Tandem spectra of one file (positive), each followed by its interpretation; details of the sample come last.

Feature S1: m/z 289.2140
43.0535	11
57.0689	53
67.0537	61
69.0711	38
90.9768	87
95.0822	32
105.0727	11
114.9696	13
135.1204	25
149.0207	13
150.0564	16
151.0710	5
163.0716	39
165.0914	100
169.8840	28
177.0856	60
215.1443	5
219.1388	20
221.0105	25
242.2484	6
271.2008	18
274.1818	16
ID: Fragments with one fitting formula: 67.0537 C5H7+, 57.0689 C4H9+, 43.0535 C3H7+.

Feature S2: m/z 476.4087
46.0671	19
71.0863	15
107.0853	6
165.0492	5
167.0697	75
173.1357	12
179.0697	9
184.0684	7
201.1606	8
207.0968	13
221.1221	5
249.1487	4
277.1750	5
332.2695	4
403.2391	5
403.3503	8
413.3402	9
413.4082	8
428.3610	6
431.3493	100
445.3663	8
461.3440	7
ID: Precursor loses C2H7N to 431.3493. Formula candidates: C30H54NO3+ 0.74. Under C30H54NO3+: assigned ions: 445.3663 C29H49O3+, 431.3493 C28H47O3+, 413.3402 C28H45O2+, 249.1487 C15H21O3+, 179.0697 C10H11O3+, 167.0697 C9H11O3+, 107.0853 C8H11+, 71.0863 C5H11+.

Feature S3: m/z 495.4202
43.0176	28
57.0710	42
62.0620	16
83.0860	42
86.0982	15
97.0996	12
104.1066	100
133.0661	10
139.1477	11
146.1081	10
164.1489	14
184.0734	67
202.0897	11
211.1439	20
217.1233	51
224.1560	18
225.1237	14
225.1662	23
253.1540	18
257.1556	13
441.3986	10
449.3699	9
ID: Fragments with one fitting formula: 139.1477 C10H19+, 104.1066 C5H14NO+, 83.0860 C6H11+, 57.0710 C4H9+, 43.0176 C2H3O+. Possible markers: 104.1066 (choline).

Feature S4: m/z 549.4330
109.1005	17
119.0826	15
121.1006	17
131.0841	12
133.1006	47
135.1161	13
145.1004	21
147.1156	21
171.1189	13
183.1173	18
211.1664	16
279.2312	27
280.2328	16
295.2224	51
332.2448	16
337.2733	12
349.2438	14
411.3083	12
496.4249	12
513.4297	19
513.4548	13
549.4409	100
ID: Precursor loses HCl to 513.4548. Fragments with one fitting formula: 133.1006 C10H13+, 121.1006 C9H13+.

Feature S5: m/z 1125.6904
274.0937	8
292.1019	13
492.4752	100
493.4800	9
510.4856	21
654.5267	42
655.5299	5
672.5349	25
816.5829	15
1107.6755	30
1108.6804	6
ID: C55H101N2O21+; most likely C55H100N2O21 as [M+H]+. No structure assigned. Estimated probability 0.86.
Candidates for C55H100N2O21 [M+H]+, with the chance of each: GM3 d18:1/14:0, CCCCCCCCCCCCCC=CC(O)C(COC1OC(CO)C(OC2OC(CO)C(O)C(OC3(C(=O)O)CC(O)C(NC(C)=O)C(C(O)C(O)CO)O3)C2O)C(O)C1O)NC(=O)CCCCCCCCCCCCC: 0.29; GM3 d20:1/12:0, CCCCCCCCCCCCCCCC=CC(O)C(COC1OC(CO)C(OC2OC(CO)C(O)C(OC3(C(=O)O)CC(O)C(NC(C)=O)C(C(O)C(O)CO)O3)C2O)C(O)C1O)NC(=O)CCCCCCCCCCC: 0.13; GM3 d18:0/14:1, CCCCC=CCCCCCCCC(=O)NC(COC1OC(CO)C(OC2OC(CO)C(O)C(OC3(C(=O)O)CC(O)C(NC(C)=O)C(C(O)C(O)CO)O3)C2O)C(O)C1O)C(O)CCCCCCCCCCCCCCC: 0.09; CCCCCCCCCC=CC(O)C(COC1OC(CO)C(OC2OC(CO)C(O)C(OC3(C(=O)O)CC(O)C(NC(C)=O)C(C(O)C(O)CO)O3)C2O)C(O)C1O)NC(=O)CCCCCCCCCCCCCCCCC: 0.04; other: 0.45
Annotated peaks: 292.1019 C11H18NO8+; 492.4752 C32H62NO2+; 510.4856 C32H64NO3+; 654.5267 C38H72NO7+; 672.5349 C38H74NO8+; 816.5829 C44H82NO12+; 1107.6755 C55H99N2O20+ (H2O lost)

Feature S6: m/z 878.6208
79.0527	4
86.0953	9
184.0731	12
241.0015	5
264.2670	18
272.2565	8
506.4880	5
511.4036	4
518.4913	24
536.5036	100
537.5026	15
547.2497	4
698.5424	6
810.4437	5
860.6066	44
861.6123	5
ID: Precursor loses H2O to 860.6066. Fragments with one fitting formula: 86.0953 C5H12N+.

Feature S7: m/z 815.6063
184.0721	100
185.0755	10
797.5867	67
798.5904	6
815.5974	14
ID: Best ion formula, uncertain: C48H84N2O6P+. Estimated probability 0.51.
Annotated peaks: 184.0721 C5H15NO4P+; 815.5974 C48H84N2O6P+ (precursor)

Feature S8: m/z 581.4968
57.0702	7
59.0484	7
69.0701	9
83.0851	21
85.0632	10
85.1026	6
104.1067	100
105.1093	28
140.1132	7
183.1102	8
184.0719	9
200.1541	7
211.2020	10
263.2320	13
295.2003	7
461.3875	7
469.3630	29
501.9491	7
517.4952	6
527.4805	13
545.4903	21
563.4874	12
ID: Precursor loses H2O to 563.4874. Fragments with one fitting formula: 104.1067 C5H14NO+, 83.0851 C6H11+, 69.0701 C5H9+, 59.0484 C3H7O+, 57.0702 C4H9+. Possible markers: 104.1067 (choline).

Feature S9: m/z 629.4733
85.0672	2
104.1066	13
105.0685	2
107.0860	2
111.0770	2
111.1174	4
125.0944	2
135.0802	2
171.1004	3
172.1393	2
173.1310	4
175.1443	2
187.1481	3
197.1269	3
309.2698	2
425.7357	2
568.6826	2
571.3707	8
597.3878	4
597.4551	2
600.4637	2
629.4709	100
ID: Fragments with one fitting formula: 111.1174 C8H15+, 107.0860 C8H11+, 104.1066 C5H14NO+. Possible markers: 104.1066 (choline).

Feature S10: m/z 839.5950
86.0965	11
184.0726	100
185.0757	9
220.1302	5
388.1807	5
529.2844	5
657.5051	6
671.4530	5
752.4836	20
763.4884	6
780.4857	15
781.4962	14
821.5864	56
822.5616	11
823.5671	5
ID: Precursor loses H2O to 821.5864. Fragments with one fitting formula: 86.0965 C5H12N+.

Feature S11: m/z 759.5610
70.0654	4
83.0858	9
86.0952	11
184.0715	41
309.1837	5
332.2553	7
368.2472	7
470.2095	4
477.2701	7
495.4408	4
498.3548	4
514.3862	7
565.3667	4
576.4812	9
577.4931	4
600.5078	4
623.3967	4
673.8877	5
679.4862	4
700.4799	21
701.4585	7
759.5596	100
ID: Fragments with one fitting formula: 86.0952 C5H12N+, 83.0858 C6H11+, 70.0654 C4H8N+.

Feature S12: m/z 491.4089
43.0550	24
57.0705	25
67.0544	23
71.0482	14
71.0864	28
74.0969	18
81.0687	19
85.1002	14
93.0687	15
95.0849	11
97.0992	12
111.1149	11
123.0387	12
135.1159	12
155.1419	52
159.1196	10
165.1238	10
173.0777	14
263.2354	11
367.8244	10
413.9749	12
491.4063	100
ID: Fragments with one fitting formula: 95.0849 C7H11+, 85.1002 C6H13+, 74.0969 C4H12N+, 71.0864 C5H11+, 67.0544 C5H7+, 57.0705 C4H9+, 43.0550 C3H7+.

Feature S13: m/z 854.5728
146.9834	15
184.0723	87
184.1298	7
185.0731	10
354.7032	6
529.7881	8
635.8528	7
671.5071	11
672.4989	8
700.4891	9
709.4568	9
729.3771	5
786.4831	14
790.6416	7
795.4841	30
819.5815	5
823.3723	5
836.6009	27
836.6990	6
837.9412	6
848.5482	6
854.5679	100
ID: Best ion formula, uncertain: C50H81NO8P+. Class: Glycerophospholipids. Estimated probability 0.74.
Annotated peaks: 146.9834 C4H4O4P+; 184.0723 C5H15NO4P+; 709.4568 C43H66O6P+ (C7H15NO2 lost); 854.5679 C50H81NO8P+ (precursor)

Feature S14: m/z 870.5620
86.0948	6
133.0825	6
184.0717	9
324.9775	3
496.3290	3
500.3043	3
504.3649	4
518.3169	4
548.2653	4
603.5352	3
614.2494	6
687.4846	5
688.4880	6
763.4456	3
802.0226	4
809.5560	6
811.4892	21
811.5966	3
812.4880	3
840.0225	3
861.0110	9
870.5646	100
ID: Likely the lipid PC 40:7;O (C48H82NO9P, [M+Na]+). Estimated probability 0.74.
Annotated peaks: 811.4892 C45H73NaO9P+ (C3H9N lost); 812.4880 C44H72NNaO9P+ (C4H10 lost); 870.5646 C48H82NNaO9P+ (precursor)

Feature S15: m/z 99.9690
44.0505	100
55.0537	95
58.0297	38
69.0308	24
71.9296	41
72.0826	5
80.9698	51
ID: Not annotated.

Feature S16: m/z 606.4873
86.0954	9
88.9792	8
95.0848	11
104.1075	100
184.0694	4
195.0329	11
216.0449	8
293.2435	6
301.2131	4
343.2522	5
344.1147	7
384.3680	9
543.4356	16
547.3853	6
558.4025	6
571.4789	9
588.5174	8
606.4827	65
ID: Fragments with one fitting formula: 104.1075 C5H14NO+, 86.0954 C5H12N+. Possible markers: 104.1075 (choline).

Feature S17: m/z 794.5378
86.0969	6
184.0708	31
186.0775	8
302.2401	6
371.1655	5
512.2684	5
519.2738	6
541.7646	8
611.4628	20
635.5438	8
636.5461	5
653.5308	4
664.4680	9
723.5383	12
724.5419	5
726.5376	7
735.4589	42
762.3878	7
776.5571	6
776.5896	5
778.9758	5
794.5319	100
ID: Precursor loses C3H9N to 735.4589. Fragments with one fitting formula: 86.0969 C5H12N+.

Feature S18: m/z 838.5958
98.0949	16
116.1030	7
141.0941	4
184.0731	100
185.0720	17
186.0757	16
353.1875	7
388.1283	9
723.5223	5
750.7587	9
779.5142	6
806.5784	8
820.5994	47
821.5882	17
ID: Likely the lipid PS O-41:5 (C47H84NO9P, [M+H]+). Estimated probability 0.72.
Annotated peaks: 184.0731 C5H15NO4P+; 388.1283 C20H23NO5P+; 821.5882 C47H84NO8P+•

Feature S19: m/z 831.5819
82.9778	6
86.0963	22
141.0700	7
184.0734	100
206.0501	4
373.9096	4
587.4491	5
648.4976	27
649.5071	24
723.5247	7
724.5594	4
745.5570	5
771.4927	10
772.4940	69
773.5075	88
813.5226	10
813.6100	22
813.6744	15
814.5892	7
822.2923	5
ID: Fragments with one fitting formula: 141.0700 C11H9+, 86.0963 C5H12N+.

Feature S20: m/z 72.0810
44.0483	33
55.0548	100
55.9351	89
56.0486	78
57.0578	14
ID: Best ion formula, uncertain: C4H10N+. Estimated probability 0.64.
Annotated peaks: 44.0483 C2H6N+ (C2H4 lost); 55.0548 C4H7+ (NH3 lost); 56.0486 C3H6N+ (CH4 lost)

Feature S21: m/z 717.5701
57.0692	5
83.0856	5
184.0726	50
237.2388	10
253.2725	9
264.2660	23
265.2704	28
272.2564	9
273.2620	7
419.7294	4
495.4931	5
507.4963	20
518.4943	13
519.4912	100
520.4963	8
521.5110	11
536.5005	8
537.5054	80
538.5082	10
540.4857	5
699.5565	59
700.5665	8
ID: Precursor loses H2O to 699.5565, C6H12O6 to 537.5054. Fragments with one fitting formula: 57.0692 C4H9+.

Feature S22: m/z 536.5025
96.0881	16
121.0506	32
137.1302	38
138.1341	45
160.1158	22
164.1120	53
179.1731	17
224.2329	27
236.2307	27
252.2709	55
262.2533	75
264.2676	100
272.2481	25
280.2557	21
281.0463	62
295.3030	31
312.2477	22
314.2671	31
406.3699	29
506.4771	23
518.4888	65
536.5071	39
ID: Best ion formula, uncertain: C34H66NO3+.

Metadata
Organism: Homo sapiens
Mass spectrometer: 6545 Q-TOF LC/MS
Data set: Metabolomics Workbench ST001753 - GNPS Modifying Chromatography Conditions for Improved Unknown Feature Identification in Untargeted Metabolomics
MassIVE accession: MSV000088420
